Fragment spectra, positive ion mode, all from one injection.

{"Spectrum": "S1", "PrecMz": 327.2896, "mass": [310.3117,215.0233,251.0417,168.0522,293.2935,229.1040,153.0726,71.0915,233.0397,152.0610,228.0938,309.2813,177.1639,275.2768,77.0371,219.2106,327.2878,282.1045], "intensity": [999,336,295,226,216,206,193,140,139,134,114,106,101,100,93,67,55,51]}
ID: Ion formula probably C20H39O3+. The call may need more than this one scan. It comes off at 3.8 min.

{"Spectrum": "S2", "PrecMz": 652.3528, "mass": [635.3243,579.2588,523.1992,652.3530,467.1324,219.1698], "intensity": [999,164,103,65,27,22], "label": ["C34H53O7P2+ loss of NH3","","C26H37O7P2+","C34H56NO7P2+ precursor","",""]}
ID: Ion formula probably C34H56NO7P2+. Confidence 0.57. It comes off at 3.9 min.

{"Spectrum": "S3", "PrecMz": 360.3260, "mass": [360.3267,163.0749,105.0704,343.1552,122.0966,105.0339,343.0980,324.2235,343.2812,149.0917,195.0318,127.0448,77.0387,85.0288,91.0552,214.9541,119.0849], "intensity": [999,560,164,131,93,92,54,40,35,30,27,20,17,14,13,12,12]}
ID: The ion is C24H42NO+. It comes off at 4.0 min.

{"Spectrum": "S4", "PrecMz": 361.0956, "mass": [361.0959,223.0531,305.0335,215.1418,279.1149,305.1237,159.0799,240.9963,164.0744,249.0660,91.0574,326.2321,229.0035,117.0121,163.0841,83.0489,147.0193,251.2015], "intensity": [999,256,206,94,85,68,63,59,45,44,37,35,33,29,28,28,26,25], "label": ["C15H23O6P2+ precursor","C11H12O3P+","C11H15O6P2+ loss of C4H8","","C15H20O3P+ loss of H3O3P","","C11H11O+","","","","","","C5H11O6P2+","","","C5H7O+","",""]}
ID: Ion formula probably C15H23O6P2+. May be an in-source fragment. Confidence 0.61. It comes off at 4.7 min.

{"Spectrum": "S5", "PrecMz": 417.1594, "mass": [417.1601,361.0969,335.1773,279.1153,147.1174,229.0024,223.0524,305.0350,271.2068,215.1439,57.0729,147.0211,159.0802,243.1749,213.1635,83.0504,193.0421,165.0315], "intensity": [999,126,114,77,76,72,60,47,45,42,23,17,14,11,11,9,8,7], "label": ["C19H31O6P2+ precursor","C15H23O6P2+ loss of C4H8","C19H28O3P+ loss of H3O3P","C15H20O3P+","C11H15+","C5H11O6P2+","C11H12O3P+","C11H15O6P2+","","C15H19O+","","C5H8O3P+","C11H11O+","C17H23O+","C16H21+","","",""]}
ID: Likely formula C19H30O6P2 ([M+H]+, ion C19H31O6P2+). Confidence 0.87. It comes off at 4.7 min.
Ranked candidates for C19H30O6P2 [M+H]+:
- CC(C)(C)c1ccc(OP2OCC3(COP(O)OC3)CO2)c(C(C)(C)C)c1 49%
- none of these 51%

{"Spectrum": "S6", "PrecMz": 565.2501, "mass": [565.2466,509.1841,453.1227,223.0512,279.1144,335.1754,397.0616,271.2064,215.1427,241.0591,297.1243,205.0394,563.4502], "intensity": [999,700,178,159,92,63,48,45,26,22,18,15,15], "label": ["C29H43O7P2+ precursor","C25H35O7P2+ loss of C4H8","C21H27O7P2+","","C15H20O3P+","","C17H19O7P2+","C19H27O+","","","","",""]}
ID: Ion formula probably C29H43O7P2+. Confidence 0.58. It comes off at 4.8 min.

{"Spectrum": "S7", "PrecMz": 642.4395, "mass": [625.4083,642.4355,105.0705,505.3515,385.2936,625.3182,519.3323], "intensity": [999,512,123,69,57,50,30], "label": ["C38H57O7+ loss of NH3","C38H60NO7+ precursor","C8H9+","C30H49O6+","C22H41O5+","",""]}
ID: Ion formula probably C38H60NO7+. Confidence 0.51. It comes off at 5.1 min.
Ranked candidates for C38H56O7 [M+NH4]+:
- CCCCCCCCCCCCCCCC(=O)OCC(O)C1OC(c2ccc(C)cc2)OC2COC(c3ccc(C)cc3)OC21 (in silico) 10%
- none of these 90%

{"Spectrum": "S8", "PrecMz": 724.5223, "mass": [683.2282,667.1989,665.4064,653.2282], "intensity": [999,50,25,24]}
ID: Ion formula probably C39H76NNaO7P+. This ion alone may not settle the call. Much of the strong signal is not assigned to this ion. It comes off at 5.1 min.

{"Spectrum": "S9", "PrecMz": 313.1424, "mass": [91.0554,149.0228,313.1427,205.0859,119.0896,118.0870,295.1516,295.2220,296.2019,239.0687,296.2323,65.0425,59.0719,59.0617,296.1801,159.1191,277.1947], "intensity": [999,953,359,312,129,116,67,64,49,44,30,28,25,23,23,22,22], "label": ["C7H7+","C8H5O3+","C19H21O4+ precursor","C12H13O3+","","","","","","","","","","","","",""]}
ID: [M+H]+ of C19H20O4; probably Benzyl butyl phthalate, CCCCOC(=O)c1ccccc1C(=O)OCc1ccccc1 or a near isomer. This scan alone may not settle the call. Confidence 0.85. It comes off at 5.3 min.
Ranked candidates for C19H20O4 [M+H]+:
- Benzyl butyl phthalate, CCCCOC(=O)c1ccccc1C(=O)OCc1ccccc1 85%
- none of these 15%

{"Spectrum": "S10", "PrecMz": 565.4005, "mass": [565.4036,203.1425,371.0552,363.2710,133.0647,195.0338,329.0045,361.2508,547.3899,215.1443,185.1290,187.1482,157.1025,139.1125,217.1586,211.1494,209.1323,191.1433], "intensity": [999,447,390,288,265,137,84,59,58,55,42,41,41,40,39,38,34,33], "label": ["C40H53O2+ precursor","C14H19O+","","C26H35O+","C9H9O+","","","C26H33O+","","C15H19O+","","C14H19+","","C9H15O+","C15H21O+","C16H19+","C16H17+","C13H19O+"]}
ID: Tentatively Canthaxanthin (Euglenanone), CC(C=CC=C(C)C=CC1=C(C)C(=O)CCC1(C)C)=CC=CC=C(C)C=CC=C(C)C=CC1=C(C)C(=O)CCC1(C)C or a related isomer (C40H52O2, [M+H]+). Likely class: Prenol lipids. Confidence 0.58. It comes off at 5.4 min.
Ranked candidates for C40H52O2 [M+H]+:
- Canthaxanthin (Euglenanone), CC(C=CC=C(C)C=CC1=C(C)C(=O)CCC1(C)C)=CC=CC=C(C)C=CC=C(C)C=CC1=C(C)C(=O)CCC1(C)C 48%
- CC(=O)C1=C(C=CC(C)=CC=CC(C)=CC=CC=C(C)C=CC=C(C)C=CC2=C(C(C)=O)CCC2(C)C)C(C)(C)CC1 10%
- CC(C=CC=C(C)C=CC1=CC(=O)C(C)CC1(C)C)=CC=CC=C(C)C=CC=C(C)C=CC1=C(C)C(=O)CCC1(C)C 7%
- e,e-carotene-3,3'-dione, CC(C=CC=C(C)C=CC1C(C)=CC(=O)CC1(C)C)=CC=CC=C(C)C=CC=C(C)C=CC1C(C)=CC(=O)CC1(C)C 6%
- CC(C=CC=C(C)C=CC1=C(C)C(=O)CCC1(C)C)=CC=CC=C(C)C=CC=C(C)C=CC1=C(C)CCC(=O)C1(C)C 5%
- none of these 24%

{"Spectrum": "S11", "PrecMz": 817.5464, "mass": [817.5469,219.1745,564.3443,782.5081,688.3953,632.3309,346.1762,744.4581,217.1582,720.5370,260.1651,757.4804,759.5757,195.0377,521.2580,163.1113,623.3521,702.5671], "intensity": [999,690,537,236,195,191,154,127,109,92,46,45,40,36,36,24,23,19], "label": ["C48H73N4O7+ precursor","C15H23O+","C33H46N3O5+","C48H68N3O6+ loss of H2O + NH3","C40H54N3O7+","C36H46N3O7+","C18H24N3O4+","C44H62N3O7+ loss of C4H11N","C15H21O+","","C16H22NO2+","C46H65N2O7+ loss of C2H8N2","","","","","",""]}
ID: Likely formula C48H69N3O7 ([M+NH4]+, ion C48H73N4O7+). Likely class: Benzene and substituted derivatives. Confidence 0.73. It comes off at 5.4 min.
Ranked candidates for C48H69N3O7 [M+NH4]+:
- CC(C)(C)c1cc(Cn2c(=O)n(Cc3cc(C(C)(C)C)c(O)c(C(C)(C)C)c3)c(=O)n(C(O)c3cc(C(C)(C)C)c(O)c(C(C)(C)C)c3)c2=O)cc(C(C)(C)C)c1O (in silico) 12%
- CC(C)(C)c1cc(Cn2c(=O)n(Cc3cc(C(C)(C)C)c(O)c(C(C)(C)C)c3)c(=O)n(Cc3cc(C(C)(C)C)c(O)c(C(C)(C)CO)c3)c2=O)cc(C(C)(C)C)c1O (in silico) 4%
- none of these 84%

{"Spectrum": "S12", "PrecMz": 784.5215, "mass": [219.1737,184.0715,766.5414,203.1410,755.5135], "intensity": [999,187,28,25,21], "label": ["C15H23O+","C7H10N3O3+","","",""]}
ID: [M+H]+ of C48H69N3O6; best candidate, uncertain: Irganox 3114, CC(C)(C)c1cc(Cn2c(=O)n(Cc3cc(C(C)(C)C)c(O)c(C(C)(C)C)c3)c(=O)n(Cc3cc(C(C)(C)C)c(O)c(C(C)(C)C)c3)c2=O)cc(C(C)(C)C)c1O. Likely class: Benzene and substituted derivatives. Confidence 0.60. It comes off at 5.8 min.
Ranked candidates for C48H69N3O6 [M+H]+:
- Irganox 3114, CC(C)(C)c1cc(Cn2c(=O)n(Cc3cc(C(C)(C)C)c(O)c(C(C)(C)C)c3)c(=O)n(Cc3cc(C(C)(C)C)c(O)c(C(C)(C)C)c3)c2=O)cc(C(C)(C)C)c1O 60%
- CC(C)(C)c1cc(Cn2c(=O)n(Cc3cc(C(C)(C)C)c(O)c(C(C)(C)C)c3)c(=O)n(Cc3ccc(C(C)(C)C)c(O)c3C(C)(C)C)c2=O)cc(C(C)(C)C)c1O 3%
- none of these 37%

{"Spectrum": "S13", "PrecMz": 880.5895, "mass": [603.5325,863.5857,880.5864,845.6184,521.5115], "intensity": [999,231,152,73,44], "label": ["C39H71O4+","C45H86NO12P+•","C45H87NO13P+ precursor","",""]}
ID: Ion formula probably C45H87NO13P+. Confidence 0.82. It comes off at 5.9 min.

{"Spectrum": "S14", "PrecMz": 766.5397, "mass": [766.5341,707.4567,583.4681,708.5411,184.0730,561.4889,625.5101,707.5442,146.9809,185.0752], "intensity": [999,125,111,59,37,32,30,14,11,5], "label": ["C41H78NNaO8P+ precursor","","","","","","","","C2H5NaO4P+",""]}
ID: The ion is C41H78NNaO8P+. Confidence 0.98. It comes off at 6.1 min.

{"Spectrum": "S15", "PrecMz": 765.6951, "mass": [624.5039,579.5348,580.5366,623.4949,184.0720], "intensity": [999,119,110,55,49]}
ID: Ion formula probably C48H93O6+. It comes off at 6.4 min.

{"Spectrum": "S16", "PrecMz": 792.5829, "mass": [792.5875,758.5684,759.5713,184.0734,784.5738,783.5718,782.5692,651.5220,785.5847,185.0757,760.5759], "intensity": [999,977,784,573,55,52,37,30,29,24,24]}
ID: The ion is C46H83NO7P+. It comes off at 6.4 min.

{"Spectrum": "S17", "PrecMz": 854.6479, "mass": [796.5810,184.0735], "intensity": [999,101], "label": ["C49H80O8+•","C9H12O4+•"]}
ID: Tentatively Diisononyl phthalate, CC(C)CCCCCCOC(=O)c1ccccc1C(=O)OCCCCCCC(C)C or a related isomer (C26H42O4, [2M+NH4]+). This ion alone may not settle the call. Confidence 0.54. It comes off at 6.7 min.

{"Spectrum": "S18", "PrecMz": 788.6458, "mass": [184.0729,185.0759,186.0776,786.0721,124.9999], "intensity": [999,519,224,115,41], "label": ["C5H15NO4P+","","","","C2H6O4P+"]}
ID: Likely formula C45H90NO7P ([M+H]+, ion C45H91NO7P+). Likely class: Glycerophospholipids. This scan alone may not settle the call. Confidence 0.79. It comes off at 7.1 min.

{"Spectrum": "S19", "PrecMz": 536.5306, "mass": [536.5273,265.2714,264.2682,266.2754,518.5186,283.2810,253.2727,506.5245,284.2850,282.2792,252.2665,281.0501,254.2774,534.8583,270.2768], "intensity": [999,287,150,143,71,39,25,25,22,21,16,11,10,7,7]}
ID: Ion formula probably C35H68NO2+. The selected precursor is its M+2 isotope peak. It comes off at 7.2 min.

{"Spectrum": "S20", "PrecMz": 728.5589, "mass": [728.5573,337.2743,392.2924,587.5378,460.2830,339.2884,307.2991,710.5494,294.3155,390.2759], "intensity": [999,636,309,212,44,36,28,25,22,19], "label": ["C41H79NO7P+ precursor","C21H37O3+","C20H43NO4P+","C39H71O3+","C23H43NO6P+","C21H39O3+","C21H39O+","","",""]}
ID: Tentatively the lipid PE O-36:3 (C41H78NO7P, [M+H]+). Confidence 0.52. It comes off at 7.4 min.

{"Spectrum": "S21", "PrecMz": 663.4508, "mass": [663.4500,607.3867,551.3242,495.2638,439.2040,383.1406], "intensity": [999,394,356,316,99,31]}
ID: The ion is C42H64O4P+. This scan alone may not settle the call. It comes off at 7.7 min.

{"Spectrum": "S22", "PrecMz": 686.5696, "mass": [686.5743,669.5407,339.2901,651.5358,387.2852,295.2441,313.2478,365.3095,669.5728,389.3051,213.1627,585.4496,201.1648,523.4628,215.1822,429.0960,143.0893,431.0908], "intensity": [999,712,494,476,183,66,55,54,50,46,45,38,37,36,34,32,29,27], "label": ["C43H76NO5+ precursor","","C21H39O3+","C43H71O4+ loss of H2O + NH3","","C22H31+","","","","C25H41O3+","C16H21+","C37H61O5+","C15H21+","","","","",""]}
ID: The ion is C43H76NO5+. Likely class: Glycerolipids. Confidence 1.00. It comes off at 7.8 min.

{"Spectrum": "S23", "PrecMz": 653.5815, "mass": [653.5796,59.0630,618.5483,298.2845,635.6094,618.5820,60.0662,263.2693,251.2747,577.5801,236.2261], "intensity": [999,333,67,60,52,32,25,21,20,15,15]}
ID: Ion formula probably C39H77N2O5+. This ion alone may not settle the call. It comes off at 8.1 min.

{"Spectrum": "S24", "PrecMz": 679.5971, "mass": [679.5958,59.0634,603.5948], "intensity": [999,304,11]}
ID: Ion formula probably C41H79N2O5+. This ion alone may not settle the call. It comes off at 8.2 min.

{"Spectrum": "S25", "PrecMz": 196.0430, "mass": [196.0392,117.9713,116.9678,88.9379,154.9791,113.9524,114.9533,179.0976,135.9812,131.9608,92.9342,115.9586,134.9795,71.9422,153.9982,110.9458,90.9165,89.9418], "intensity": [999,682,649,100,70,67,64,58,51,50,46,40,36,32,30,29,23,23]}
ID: Reads as inorganic or metal-containing ion. Confidence 0.80. It comes off at 8.2 min.

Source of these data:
Source: Homo sapiens
Sample: material: serum; treatment: before aromatase inhibitor therapy; clinical group: stopped therapy within 6 months due to arthralgia; method: positive mode; time: baseline
Project: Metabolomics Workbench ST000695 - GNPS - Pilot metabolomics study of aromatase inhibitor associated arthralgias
